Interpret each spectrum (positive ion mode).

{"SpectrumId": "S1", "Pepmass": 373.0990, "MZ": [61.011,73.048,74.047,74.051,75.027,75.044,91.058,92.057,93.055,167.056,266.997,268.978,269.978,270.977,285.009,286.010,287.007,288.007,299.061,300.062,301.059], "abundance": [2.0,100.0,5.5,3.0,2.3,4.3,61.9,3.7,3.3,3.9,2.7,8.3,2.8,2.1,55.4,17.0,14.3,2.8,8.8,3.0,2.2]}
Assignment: Likely siloxane background ion. (p = 0.95). RT 823 s.

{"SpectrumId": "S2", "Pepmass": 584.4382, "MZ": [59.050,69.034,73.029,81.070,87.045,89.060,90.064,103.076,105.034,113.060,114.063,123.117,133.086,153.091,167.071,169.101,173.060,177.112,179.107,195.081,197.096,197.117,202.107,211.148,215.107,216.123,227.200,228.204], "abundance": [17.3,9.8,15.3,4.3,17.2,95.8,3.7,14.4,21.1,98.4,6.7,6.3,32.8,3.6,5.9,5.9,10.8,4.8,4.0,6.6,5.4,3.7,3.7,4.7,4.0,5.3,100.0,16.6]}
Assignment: Fragments with one fitting formula: 123.117 C9H15+, 113.060 C6H9O2+, 103.076 C5H11O2+, 89.060 C4H9O2+, 87.045 C4H7O2+, 73.029 C3H5O2+, 69.034 C4H5O+, 59.050 C3H7O+. RT 823 s.

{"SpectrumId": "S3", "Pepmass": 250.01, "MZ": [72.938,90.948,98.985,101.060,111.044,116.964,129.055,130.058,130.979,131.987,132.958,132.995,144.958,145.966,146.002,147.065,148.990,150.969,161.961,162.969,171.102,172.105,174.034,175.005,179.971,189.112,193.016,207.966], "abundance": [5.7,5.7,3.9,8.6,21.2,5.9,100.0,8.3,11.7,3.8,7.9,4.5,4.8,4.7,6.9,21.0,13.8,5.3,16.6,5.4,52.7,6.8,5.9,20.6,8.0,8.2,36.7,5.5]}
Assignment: Fragments with one fitting formula: 129.055 C6H9O3+, 111.044 C6H7O2+, 101.060 C5H9O2+. RT 823 s.

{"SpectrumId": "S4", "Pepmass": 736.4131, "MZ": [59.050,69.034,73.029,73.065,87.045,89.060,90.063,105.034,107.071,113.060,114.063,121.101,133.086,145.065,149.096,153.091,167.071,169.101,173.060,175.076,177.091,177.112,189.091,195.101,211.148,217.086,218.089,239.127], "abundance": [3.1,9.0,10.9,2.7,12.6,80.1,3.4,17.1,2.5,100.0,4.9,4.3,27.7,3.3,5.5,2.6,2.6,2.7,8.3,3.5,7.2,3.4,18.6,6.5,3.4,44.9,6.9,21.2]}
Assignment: Fragments with one fitting formula: 113.060 C6H9O2+, 89.060 C4H9O2+, 87.045 C4H7O2+, 73.029 C3H5O2+, 69.034 C4H5O+. RT 824 s.

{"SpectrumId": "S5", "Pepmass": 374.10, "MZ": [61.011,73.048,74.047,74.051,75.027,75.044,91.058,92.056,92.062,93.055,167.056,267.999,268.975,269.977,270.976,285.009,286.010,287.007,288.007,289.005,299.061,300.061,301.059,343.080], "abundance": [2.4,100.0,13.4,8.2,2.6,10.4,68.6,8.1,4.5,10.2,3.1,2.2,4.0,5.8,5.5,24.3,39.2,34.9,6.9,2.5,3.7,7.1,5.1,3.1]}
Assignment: Likely metal adduct ion. (p = 0.53). RT 824 s.

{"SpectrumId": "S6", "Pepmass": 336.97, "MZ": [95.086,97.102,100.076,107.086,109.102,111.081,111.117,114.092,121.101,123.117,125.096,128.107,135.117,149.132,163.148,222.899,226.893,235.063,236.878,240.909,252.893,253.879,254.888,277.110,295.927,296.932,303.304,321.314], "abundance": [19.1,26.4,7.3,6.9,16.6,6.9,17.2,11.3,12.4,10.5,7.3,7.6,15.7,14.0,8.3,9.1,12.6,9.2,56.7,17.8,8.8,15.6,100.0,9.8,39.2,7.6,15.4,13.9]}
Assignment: Likely metal adduct ion. (p = 0.52). RT 824 s.

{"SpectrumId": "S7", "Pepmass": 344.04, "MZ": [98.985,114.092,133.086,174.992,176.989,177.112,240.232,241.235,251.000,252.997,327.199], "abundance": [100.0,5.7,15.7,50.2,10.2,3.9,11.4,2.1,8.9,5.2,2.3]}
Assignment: Fragments with one fitting formula: 133.086 C6H13O3+, 114.092 C6H12NO+. RT 825 s.

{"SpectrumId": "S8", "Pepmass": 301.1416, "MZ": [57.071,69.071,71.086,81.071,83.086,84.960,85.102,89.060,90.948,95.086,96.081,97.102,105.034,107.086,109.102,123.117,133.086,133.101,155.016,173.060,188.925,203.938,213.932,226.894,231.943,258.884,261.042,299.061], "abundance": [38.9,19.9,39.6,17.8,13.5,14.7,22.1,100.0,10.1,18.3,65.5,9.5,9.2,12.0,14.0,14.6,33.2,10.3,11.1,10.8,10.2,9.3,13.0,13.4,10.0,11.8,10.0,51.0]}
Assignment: Fragments with one fitting formula: 133.101 C10H13+, 133.086 C6H13O3+, 123.117 C9H15+, 109.102 C8H13+, 107.086 C8H11+, 97.102 C7H13+, 96.081 C6H10N+, 95.086 C7H11+, 89.060 C4H9O2+, 85.102 C6H13+, 83.086 C6H11+, 81.071 C6H9+, 71.086 C5H11+, 69.071 C5H9+. RT 825 s.

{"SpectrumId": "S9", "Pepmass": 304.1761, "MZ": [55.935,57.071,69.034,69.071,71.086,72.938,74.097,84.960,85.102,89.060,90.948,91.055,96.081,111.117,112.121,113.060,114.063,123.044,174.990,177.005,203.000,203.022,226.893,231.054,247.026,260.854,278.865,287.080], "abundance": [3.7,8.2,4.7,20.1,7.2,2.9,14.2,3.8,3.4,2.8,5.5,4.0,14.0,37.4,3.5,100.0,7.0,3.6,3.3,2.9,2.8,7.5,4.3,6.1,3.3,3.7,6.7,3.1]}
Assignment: Fragments with one fitting formula: 113.060 C6H9O2+, 111.117 C8H15+, 96.081 C6H10N+, 74.097 C4H12N+, 71.086 C5H11+, 69.071 C5H9+, 57.071 C4H9+. RT 825 s.

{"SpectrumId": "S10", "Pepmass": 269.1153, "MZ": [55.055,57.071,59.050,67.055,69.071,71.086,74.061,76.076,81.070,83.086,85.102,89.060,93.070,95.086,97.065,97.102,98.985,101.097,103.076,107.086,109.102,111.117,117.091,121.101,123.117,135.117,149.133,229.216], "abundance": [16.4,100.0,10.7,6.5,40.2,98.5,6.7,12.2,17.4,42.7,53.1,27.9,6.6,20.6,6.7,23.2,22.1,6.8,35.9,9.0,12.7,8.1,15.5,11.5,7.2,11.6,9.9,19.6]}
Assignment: Fragments with one fitting formula: 149.133 C11H17+, 135.117 C10H15+, 123.117 C9H15+, 121.101 C9H13+, 117.091 C6H13O2+, 111.117 C8H15+, 109.102 C8H13+, 107.086 C8H11+, 103.076 C5H11O2+, 101.097 C6H13O+, 97.102 C7H13+, 97.065 C6H9O+, 95.086 C7H11+, 93.070 C7H9+, 89.060 C4H9O2+, 85.102 C6H13+, 83.086 C6H11+, 81.070 C6H9+, 76.076 C3H10NO+, 74.061 C3H8NO+, 71.086 C5H11+, 69.071 C5H9+, 67.055 C5H7+, 59.050 C3H7O+. RT 826 s.

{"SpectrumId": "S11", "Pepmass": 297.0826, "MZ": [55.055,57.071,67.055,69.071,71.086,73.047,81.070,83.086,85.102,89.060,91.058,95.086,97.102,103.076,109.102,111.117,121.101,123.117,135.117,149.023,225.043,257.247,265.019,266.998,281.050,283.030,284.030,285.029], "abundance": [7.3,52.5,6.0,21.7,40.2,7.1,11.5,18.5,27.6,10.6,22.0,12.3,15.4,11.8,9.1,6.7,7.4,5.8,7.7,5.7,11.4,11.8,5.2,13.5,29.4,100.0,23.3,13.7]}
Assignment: Likely iron adduct ion: FeC16H19NO+. This scan alone may not settle the call. (p = 0.73). RT 827 s.

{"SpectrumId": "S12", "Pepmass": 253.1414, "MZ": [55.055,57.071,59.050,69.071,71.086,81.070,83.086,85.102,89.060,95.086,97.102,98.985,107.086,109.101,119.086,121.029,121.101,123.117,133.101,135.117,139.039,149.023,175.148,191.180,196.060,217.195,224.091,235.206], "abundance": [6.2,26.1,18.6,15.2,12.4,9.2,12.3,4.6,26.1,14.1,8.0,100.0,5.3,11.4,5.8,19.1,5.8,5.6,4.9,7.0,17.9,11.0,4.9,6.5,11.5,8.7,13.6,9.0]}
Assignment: Fragments with one fitting formula: 123.117 C9H15+, 109.101 C8H13+, 97.102 C7H13+, 95.086 C7H11+, 89.060 C4H9O2+, 83.086 C6H11+, 81.070 C6H9+, 71.086 C5H11+, 69.071 C5H9+, 59.050 C3H7O+, 57.071 C4H9+. RT 827 s.

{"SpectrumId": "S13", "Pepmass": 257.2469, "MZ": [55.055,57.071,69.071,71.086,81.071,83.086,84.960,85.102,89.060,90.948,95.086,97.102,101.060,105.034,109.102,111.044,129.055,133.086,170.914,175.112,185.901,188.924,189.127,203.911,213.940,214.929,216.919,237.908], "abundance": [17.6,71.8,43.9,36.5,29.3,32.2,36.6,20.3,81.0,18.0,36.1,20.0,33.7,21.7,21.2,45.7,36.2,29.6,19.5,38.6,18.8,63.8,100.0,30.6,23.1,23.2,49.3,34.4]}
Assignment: Fragments with one fitting formula: 101.060 C5H9O2+, 97.102 C7H13+, 89.060 C4H9O2+, 85.102 C6H13+, 83.086 C6H11+, 71.086 C5H11+, 69.071 C5H9+. RT 828 s.

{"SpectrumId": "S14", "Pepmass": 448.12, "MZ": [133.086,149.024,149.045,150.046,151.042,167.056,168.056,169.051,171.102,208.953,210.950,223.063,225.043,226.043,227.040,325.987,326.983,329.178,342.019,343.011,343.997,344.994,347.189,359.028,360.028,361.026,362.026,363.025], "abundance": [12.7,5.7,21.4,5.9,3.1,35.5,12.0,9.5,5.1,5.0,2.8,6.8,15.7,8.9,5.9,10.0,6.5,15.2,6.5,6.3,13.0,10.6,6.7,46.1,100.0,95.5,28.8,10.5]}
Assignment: Fragments with one fitting formula: 169.051 C9H5N4+, 149.045 C5H9O5+. RT 828 s.

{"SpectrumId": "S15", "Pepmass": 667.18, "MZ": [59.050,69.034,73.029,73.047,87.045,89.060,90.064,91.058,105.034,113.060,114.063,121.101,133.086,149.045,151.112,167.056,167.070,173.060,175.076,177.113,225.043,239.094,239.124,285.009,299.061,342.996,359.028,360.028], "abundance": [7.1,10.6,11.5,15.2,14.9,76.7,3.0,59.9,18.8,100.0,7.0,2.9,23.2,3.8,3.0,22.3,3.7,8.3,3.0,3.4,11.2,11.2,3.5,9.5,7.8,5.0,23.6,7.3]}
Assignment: Fragments with one fitting formula: 113.060 C6H9O2+, 89.060 C4H9O2+, 87.045 C4H7O2+, 73.029 C3H5O2+, 69.034 C4H5O+, 59.050 C3H7O+. RT 828 s.

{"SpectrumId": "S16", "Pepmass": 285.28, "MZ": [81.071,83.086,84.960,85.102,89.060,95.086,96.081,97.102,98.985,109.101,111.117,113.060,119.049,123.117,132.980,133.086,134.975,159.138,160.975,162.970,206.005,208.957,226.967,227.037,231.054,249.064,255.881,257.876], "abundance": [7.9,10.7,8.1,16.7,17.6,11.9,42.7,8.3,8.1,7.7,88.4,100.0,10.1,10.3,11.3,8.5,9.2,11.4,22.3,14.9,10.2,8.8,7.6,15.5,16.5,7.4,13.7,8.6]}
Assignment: Fragments with one fitting formula: 111.117 C8H15+, 97.102 C7H13+, 89.060 C4H9O2+, 85.102 C6H13+, 83.086 C6H11+, 81.071 C6H9+. RT 828 s.

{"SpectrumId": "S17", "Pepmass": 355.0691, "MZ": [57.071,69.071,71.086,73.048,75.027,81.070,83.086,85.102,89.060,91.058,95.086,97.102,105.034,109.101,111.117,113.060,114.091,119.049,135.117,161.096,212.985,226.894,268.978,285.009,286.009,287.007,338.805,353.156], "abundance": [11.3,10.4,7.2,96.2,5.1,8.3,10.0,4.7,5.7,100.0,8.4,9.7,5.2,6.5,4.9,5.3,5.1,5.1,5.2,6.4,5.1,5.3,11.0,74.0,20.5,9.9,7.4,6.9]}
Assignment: Likely siloxane background ion. (p = 0.95). RT 829 s.

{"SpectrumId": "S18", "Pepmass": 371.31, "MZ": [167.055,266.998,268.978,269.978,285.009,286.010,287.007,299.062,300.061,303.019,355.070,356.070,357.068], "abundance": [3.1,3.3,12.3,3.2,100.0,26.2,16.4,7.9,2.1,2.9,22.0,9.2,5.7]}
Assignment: Likely siloxane background ion. (p = 0.95). RT 829 s.

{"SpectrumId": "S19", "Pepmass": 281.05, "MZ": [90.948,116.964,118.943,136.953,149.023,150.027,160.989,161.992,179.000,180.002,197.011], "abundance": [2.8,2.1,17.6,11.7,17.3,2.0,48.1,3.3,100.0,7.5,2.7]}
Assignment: Likely iron adduct ion: FeC7H19N3O3S+. (p = 0.79). RT 829 s.

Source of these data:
Organism: Theonella swinhoei
Mass spectrometer: Q Exactive
Preparation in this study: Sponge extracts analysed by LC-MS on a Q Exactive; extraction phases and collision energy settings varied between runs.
Study: Theonella swinhoei (white chemotype)
